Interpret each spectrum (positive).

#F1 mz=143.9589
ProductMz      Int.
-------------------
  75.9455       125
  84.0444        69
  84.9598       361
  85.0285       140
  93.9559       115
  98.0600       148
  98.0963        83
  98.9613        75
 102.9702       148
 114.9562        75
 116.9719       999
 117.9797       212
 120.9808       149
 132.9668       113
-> Likely inorganic or metal-containing ion. RT = 6.2 min

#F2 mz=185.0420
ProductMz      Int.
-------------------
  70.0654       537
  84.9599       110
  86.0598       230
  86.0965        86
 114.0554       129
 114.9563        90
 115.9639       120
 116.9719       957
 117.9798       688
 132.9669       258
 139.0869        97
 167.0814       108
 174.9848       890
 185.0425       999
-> No confident formula. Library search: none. RT = 6.3 min

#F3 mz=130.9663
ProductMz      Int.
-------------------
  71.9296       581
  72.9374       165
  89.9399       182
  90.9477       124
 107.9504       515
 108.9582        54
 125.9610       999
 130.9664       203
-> Likely inorganic or metal-containing ion. RT = 6.3 min

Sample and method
Acquired on: Q Exactive
Method: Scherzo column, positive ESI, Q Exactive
Run type: blank
Title: Tomato Endophyte Positive Mode
Repository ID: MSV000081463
